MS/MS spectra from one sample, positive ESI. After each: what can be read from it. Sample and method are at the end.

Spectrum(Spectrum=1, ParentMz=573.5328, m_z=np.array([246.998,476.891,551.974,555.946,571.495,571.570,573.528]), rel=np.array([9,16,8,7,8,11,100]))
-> Likely inorganic or metal-containing ion. (p = 0.65). Retention 11.9 min.

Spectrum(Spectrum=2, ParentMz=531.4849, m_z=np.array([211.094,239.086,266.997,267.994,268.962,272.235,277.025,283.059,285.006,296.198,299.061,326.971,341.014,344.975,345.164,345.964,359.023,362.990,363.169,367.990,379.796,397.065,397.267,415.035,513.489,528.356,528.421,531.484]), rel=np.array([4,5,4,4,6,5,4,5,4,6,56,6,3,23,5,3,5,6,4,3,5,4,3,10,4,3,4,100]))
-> Composition C32H64N2NaO2+; not identified further. Another ion of the same compound would help confirm this. Retention 10.7 min.

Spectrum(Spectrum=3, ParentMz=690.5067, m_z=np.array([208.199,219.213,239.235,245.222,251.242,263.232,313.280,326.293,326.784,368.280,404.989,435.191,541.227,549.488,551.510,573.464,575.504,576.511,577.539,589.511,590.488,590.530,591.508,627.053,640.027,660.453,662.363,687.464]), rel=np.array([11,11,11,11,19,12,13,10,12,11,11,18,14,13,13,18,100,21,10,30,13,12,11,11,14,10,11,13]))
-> Composition C37H73NO8P+; not identified further. Retention 12.1 min.

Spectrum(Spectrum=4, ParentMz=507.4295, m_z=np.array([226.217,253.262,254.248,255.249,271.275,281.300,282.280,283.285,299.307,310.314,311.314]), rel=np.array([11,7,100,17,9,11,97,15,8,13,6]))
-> Candidate ion formulas, none certain: C34H55N2O+ 0.35. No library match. Retention 10.7 min.

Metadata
Mass spectrometer: maXis
Study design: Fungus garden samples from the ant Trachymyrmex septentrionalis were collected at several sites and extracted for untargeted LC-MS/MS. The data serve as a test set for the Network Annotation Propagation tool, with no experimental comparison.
This injection: run type: blank; method: C18 reversed phase, ESI, maXis Q-TOF
Data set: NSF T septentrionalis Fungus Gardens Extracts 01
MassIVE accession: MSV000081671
